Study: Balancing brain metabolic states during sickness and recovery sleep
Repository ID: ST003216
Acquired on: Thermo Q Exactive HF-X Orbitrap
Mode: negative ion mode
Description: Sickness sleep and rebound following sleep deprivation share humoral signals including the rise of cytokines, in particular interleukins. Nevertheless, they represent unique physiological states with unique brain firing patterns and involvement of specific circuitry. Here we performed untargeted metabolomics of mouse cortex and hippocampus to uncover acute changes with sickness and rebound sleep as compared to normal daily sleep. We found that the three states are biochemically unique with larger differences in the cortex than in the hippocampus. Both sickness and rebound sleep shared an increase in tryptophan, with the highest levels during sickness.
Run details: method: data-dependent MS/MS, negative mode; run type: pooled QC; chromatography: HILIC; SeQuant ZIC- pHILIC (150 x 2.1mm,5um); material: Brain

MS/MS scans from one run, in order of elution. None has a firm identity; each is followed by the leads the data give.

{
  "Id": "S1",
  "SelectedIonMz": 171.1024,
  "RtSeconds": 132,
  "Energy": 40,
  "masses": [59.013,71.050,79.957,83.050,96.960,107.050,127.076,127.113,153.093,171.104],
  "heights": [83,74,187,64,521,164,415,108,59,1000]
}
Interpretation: Tentative composition C9H15O3-. (p = 0.90) The spectrum may be mixed.
Peaks: 171.104 = C9H15O3- (precursor); 127.113 = C8H15O-; 127.076 = C7H11O2-; 107.050 = C7H7O-; 83.050 = C5H7O-; 71.050 = C4H7O-; 59.013 = C2H3O2-

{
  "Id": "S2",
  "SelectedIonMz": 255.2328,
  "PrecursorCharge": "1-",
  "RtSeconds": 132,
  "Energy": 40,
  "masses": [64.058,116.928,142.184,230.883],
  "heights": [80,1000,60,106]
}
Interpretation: Ion formula C16H31O2-; adduct and structure open. Much of the strong signal is not assigned to this ion.

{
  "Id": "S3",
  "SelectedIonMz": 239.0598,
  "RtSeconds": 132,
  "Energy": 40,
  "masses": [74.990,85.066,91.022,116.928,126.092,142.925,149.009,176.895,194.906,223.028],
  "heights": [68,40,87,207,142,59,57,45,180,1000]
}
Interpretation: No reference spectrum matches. Formula candidates: C8H15O6S- (49% of fragment height). The spectrum may be mixed.

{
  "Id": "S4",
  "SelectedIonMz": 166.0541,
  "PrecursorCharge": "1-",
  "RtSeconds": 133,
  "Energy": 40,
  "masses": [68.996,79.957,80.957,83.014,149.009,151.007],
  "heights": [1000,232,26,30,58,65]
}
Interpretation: Tentative composition C5H12NO3S-. A better scan would help confirm this. Much of the strong signal is not assigned to this ion.

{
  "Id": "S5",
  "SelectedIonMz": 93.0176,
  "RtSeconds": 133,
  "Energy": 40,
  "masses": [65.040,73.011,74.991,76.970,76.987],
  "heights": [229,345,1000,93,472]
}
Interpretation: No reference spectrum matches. No confident formula. Mass differences fit HF to 73.011. The spectrum may be mixed.

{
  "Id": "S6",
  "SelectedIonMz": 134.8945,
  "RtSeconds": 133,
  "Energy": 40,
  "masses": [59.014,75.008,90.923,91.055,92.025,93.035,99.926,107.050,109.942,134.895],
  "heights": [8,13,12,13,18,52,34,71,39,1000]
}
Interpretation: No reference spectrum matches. No confident formula.

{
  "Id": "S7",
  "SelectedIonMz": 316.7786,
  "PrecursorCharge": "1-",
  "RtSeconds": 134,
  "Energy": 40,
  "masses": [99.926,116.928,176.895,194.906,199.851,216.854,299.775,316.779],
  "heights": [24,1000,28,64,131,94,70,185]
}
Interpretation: Likely inorganic or metal-containing ion. (p = 0.80)

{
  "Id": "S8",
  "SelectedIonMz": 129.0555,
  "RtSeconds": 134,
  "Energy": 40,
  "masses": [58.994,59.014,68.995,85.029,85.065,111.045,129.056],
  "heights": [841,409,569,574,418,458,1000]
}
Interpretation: Tentative composition C6H9O3-. (p = 0.77) The spectrum may be mixed.
Peaks: 129.056 = C6H9O3- (precursor); 111.045 = C6H7O2-; 85.065 = C5H9O-; 85.029 = C4H5O2-; 59.014 = C2H3O2-

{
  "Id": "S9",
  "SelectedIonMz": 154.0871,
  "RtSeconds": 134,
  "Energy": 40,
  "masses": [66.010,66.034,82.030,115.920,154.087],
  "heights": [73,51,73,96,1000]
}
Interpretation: Likely formula C8H13NO2 ([M-H]-, ion C8H12NO2-).

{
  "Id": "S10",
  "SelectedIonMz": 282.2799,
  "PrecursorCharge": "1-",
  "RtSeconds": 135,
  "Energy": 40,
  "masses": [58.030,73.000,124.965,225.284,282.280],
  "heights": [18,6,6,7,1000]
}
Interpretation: Likely formula C18H37NO ([M-H]-, ion C18H36NO-).

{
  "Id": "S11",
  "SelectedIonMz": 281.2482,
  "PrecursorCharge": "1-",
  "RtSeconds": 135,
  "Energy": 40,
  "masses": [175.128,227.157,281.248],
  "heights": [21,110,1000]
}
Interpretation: Ion formula C18H33O2-; adduct and structure open. A better scan would help confirm this.

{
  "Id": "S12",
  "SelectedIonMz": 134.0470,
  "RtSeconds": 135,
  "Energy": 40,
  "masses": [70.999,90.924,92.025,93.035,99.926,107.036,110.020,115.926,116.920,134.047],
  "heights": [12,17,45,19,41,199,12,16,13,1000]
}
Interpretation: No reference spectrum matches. Formula candidates: C5H4N5- (41% of fragment height). Assuming C5H4N5-: fragment formulas: 107.036 C4H3N4-, 92.025 C4H2N3-. Mass differences fit HCN to 107.036.

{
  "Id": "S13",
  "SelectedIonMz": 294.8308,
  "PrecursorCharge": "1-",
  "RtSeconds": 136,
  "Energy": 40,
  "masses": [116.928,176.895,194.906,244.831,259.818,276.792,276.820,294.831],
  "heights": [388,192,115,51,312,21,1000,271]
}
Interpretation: Likely inorganic or metal-containing ion. (p = 0.80)

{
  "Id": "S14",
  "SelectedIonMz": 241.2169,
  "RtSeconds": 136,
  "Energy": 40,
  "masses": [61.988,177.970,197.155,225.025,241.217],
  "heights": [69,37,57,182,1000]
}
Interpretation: Tentative composition C15H29O2-.

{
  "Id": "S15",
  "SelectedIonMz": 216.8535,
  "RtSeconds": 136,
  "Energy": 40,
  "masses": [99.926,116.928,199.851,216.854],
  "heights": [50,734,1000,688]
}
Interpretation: Likely inorganic or metal-containing ion. (p = 0.80)

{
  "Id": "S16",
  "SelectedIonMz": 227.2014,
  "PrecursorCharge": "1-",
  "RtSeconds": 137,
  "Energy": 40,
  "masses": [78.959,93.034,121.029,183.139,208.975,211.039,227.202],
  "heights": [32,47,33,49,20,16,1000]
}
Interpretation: Likely formula C14H28O2 ([M-H]-, ion C14H27O2-).

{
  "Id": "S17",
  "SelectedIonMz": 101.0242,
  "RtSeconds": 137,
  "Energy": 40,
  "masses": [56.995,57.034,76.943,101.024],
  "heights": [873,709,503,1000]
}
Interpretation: Ion formula C4H5O3-; adduct and structure open. The spectrum may be mixed.

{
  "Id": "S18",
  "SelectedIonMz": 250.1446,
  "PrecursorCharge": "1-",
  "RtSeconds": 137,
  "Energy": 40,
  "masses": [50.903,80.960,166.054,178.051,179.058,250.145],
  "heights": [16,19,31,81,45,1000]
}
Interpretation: Likely formula C14H21NO3 ([M-H]-, ion C14H20NO3-). (p = 0.70).
Peaks: 250.145 = C14H20NO3- (precursor); 179.058 = C9H9NO3-•; 178.051 = C9H8NO3-

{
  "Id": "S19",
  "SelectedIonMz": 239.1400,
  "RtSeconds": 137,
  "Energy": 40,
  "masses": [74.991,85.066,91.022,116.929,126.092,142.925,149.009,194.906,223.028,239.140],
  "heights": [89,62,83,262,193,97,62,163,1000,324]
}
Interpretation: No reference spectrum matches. No confident formula. By mass alone: 126.092 C7H12NO-, 85.066 C5H9O-. The spectrum may be mixed.

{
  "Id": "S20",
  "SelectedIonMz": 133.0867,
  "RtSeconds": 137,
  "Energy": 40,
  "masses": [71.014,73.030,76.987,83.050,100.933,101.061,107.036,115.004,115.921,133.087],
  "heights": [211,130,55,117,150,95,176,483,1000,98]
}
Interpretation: Tentative composition C6H13O3-. The spectrum may be mixed.

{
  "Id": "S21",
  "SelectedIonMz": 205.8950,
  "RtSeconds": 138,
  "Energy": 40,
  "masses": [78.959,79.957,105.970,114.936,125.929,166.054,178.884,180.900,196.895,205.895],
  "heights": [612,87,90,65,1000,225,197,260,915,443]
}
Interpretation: Likely inorganic or metal-containing ion. (p = 0.80)

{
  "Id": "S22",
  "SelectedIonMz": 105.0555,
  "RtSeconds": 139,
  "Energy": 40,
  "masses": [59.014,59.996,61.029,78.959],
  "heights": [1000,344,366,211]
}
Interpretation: Tentatively Diethylene glycol, OCCOCCO or a related isomer (C4H10O3, [M-H]-). (p = 0.51).
Peaks: 61.029 = C2H5O2-; 59.014 = C2H3O2-
Chance of each structure for C4H10O3 [M-H]-: Diethylene glycol, OCCOCCO, p=47%; something else, p=53%

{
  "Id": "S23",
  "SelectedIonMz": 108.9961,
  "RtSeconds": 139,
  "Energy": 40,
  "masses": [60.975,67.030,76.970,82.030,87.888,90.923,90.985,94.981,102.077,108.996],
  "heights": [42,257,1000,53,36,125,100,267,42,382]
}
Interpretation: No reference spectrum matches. No confident formula. Mass differences fit H2O to 90.985, CH4O to 76.970.

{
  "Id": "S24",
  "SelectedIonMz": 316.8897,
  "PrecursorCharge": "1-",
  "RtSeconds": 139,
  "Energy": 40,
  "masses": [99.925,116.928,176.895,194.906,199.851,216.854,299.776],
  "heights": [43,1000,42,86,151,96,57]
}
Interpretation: Likely inorganic or metal-containing ion. (p = 0.80) The spectrum may be mixed.

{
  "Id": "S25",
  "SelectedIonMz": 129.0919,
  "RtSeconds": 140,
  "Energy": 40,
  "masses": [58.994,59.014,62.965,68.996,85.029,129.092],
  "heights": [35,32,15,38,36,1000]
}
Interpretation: Likely formula C7H14O2 ([M-H]-, ion C7H13O2-).

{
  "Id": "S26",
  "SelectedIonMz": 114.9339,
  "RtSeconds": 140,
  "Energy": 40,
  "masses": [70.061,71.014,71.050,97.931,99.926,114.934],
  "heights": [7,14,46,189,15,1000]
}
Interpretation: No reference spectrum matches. No confident formula. The spectrum may be mixed.

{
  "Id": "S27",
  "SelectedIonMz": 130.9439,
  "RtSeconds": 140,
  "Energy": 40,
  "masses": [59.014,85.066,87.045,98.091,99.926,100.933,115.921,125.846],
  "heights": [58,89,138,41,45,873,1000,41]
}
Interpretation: Likely inorganic or metal-containing ion. (p = 0.80)

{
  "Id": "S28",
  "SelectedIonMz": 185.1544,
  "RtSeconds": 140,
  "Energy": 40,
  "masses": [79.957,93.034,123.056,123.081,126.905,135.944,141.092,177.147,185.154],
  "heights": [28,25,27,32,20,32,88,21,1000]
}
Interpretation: Tentative composition C11H21O2-. The spectrum may be mixed.

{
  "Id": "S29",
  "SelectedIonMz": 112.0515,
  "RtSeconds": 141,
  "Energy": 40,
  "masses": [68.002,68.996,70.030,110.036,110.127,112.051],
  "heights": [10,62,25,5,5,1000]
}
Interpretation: Ion formula C4H6N3O-; adduct and structure open.

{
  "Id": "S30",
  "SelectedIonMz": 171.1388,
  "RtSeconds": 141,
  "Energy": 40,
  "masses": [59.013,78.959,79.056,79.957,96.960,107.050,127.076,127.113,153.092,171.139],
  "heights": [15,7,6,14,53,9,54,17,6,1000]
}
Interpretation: Likely formula C10H20O2 ([M-H]-, ion C10H19O2-).

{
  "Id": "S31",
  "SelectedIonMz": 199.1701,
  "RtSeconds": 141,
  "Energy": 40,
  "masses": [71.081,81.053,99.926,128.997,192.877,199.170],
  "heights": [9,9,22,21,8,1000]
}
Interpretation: Ion formula C12H23O2-; adduct and structure open.

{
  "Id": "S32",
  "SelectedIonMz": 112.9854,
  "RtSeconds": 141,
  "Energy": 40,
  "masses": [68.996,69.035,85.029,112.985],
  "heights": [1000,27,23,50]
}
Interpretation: Tentatively Trifluoroacetic acid, O=C(O)C(F)(F)F or a related isomer (C2HF3O2, [M-H]-). Class: Carboxylic acids and derivatives. (p = 0.52).
Peaks: 112.985 = C2F3O2- (precursor); 68.996 = CF3-
Chance of each structure for C2HF3O2 [M-H]-: Trifluoroacetic acid, O=C(O)C(F)(F)F, p=49%; something else, p=51%

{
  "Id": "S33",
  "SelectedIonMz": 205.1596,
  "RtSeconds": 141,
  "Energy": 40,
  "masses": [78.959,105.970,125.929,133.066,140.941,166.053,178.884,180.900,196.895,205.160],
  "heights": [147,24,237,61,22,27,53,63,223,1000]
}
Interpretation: Tentative composition C14H21O-. This spectrum alone may not be enough to confirm it.

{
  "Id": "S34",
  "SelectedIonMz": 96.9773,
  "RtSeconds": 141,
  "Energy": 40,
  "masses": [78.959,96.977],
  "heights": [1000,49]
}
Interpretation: Likely inorganic or metal-containing ion. A better scan would help confirm this. (p = 0.78) The spectrum may be mixed.
